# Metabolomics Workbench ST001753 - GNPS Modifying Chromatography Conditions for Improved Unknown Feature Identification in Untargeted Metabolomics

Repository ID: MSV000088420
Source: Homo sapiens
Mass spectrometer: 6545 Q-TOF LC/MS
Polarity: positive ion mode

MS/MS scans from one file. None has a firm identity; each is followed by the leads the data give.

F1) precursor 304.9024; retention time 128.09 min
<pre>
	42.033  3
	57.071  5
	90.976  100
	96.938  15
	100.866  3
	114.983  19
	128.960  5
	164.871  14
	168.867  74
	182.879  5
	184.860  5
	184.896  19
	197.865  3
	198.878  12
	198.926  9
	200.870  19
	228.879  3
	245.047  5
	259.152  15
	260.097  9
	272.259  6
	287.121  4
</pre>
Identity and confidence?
Reads as inorganic or metal-containing ion. (p = 0.80)

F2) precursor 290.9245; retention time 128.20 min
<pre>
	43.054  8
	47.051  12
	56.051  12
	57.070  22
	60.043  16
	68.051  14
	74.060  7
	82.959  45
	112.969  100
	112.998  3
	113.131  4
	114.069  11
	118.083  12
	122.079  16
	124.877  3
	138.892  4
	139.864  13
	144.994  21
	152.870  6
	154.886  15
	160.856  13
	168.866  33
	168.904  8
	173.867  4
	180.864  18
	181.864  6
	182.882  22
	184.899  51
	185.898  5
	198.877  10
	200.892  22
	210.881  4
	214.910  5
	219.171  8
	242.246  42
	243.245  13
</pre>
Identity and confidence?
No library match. No confident formula. Fragments with one fitting formula: 74.060 C3H8NO+, 57.070 C4H9+, 43.054 C3H7+.

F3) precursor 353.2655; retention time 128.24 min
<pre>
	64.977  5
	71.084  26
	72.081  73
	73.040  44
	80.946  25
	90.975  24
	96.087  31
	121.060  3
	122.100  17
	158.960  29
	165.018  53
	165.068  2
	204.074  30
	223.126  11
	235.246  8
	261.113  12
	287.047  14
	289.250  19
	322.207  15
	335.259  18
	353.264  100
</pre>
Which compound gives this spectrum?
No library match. No confident formula. Precursor loses CH2O2 + H2O to 289.250. Fragments with one fitting formula: 73.040 C2H5N2O+, 72.081 C4H10N+.

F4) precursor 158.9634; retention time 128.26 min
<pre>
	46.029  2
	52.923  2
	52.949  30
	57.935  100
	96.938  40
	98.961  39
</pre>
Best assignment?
Reads as inorganic or metal-containing ion. (p = 0.80)

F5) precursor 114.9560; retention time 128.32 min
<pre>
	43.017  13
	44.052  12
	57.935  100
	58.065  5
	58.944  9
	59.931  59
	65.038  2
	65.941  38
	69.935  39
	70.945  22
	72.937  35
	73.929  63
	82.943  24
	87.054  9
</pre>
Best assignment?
Reads as inorganic or metal-containing ion. (p = 0.80)

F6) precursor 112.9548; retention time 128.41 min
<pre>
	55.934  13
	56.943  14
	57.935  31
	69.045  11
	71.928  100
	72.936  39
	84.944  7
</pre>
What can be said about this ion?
Reads as inorganic or metal-containing ion. (p = 0.80)

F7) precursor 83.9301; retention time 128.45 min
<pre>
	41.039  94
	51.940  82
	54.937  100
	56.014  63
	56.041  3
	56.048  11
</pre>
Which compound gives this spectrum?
Reads as inorganic or metal-containing ion. (p = 0.80)

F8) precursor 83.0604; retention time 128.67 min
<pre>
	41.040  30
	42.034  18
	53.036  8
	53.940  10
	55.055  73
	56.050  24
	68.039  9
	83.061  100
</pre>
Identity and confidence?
C4H7N2+; most likely C4H6N2 as [M+H]+. No structure assigned.

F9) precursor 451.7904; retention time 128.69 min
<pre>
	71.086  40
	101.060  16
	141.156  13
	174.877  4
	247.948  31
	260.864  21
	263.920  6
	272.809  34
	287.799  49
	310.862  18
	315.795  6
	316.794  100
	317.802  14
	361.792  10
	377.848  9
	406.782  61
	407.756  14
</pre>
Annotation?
Reads as inorganic or metal-containing ion. (p = 0.65)

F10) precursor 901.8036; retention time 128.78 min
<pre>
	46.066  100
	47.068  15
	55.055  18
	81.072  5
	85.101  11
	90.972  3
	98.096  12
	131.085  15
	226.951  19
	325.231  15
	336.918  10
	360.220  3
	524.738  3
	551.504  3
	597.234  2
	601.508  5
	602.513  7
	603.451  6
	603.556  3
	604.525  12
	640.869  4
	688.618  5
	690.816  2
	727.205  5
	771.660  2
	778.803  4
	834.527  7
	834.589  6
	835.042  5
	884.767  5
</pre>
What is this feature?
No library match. No confident formula. Fragments with one fitting formula: 131.085 C10H11+, 98.096 C6H12N+, 85.101 C6H13+.

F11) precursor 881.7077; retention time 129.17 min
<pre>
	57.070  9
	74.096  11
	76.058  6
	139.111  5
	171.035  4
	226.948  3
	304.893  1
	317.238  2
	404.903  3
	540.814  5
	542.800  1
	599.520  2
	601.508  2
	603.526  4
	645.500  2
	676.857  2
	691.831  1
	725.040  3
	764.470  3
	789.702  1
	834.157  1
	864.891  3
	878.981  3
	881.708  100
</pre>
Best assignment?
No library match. No confident formula. Fragments with one fitting formula: 139.111 C9H15O+, 74.096 C4H12N+, 57.070 C4H9+.

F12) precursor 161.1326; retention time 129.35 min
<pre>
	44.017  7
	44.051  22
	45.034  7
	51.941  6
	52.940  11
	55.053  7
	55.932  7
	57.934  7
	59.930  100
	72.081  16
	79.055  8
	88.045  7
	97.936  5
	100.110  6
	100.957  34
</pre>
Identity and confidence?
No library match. No confident formula.

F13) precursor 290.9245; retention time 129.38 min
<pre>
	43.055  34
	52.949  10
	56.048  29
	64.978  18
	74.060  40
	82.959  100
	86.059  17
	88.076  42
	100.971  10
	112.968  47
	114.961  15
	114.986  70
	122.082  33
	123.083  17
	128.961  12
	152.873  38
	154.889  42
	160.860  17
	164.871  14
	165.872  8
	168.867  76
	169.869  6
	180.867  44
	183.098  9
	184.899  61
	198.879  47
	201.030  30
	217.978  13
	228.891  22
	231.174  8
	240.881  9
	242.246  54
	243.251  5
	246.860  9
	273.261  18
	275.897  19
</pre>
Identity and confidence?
Reads as inorganic or metal-containing ion. (p = 0.65)

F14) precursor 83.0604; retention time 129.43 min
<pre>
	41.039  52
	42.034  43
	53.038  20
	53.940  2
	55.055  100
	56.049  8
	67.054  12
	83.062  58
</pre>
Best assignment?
The ion is C4H7N2+.

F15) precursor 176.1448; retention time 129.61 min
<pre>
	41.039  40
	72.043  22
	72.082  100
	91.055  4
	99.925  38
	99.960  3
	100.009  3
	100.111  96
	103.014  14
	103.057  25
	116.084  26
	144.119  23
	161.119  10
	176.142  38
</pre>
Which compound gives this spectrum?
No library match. No confident formula. Precursor loses CH4O to 144.119. Fragments with one fitting formula: 41.039 C3H5+.

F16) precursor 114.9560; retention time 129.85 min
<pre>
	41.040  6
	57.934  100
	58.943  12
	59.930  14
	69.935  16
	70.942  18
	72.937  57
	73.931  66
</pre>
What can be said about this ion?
Reads as inorganic or metal-containing ion. (p = 0.80)
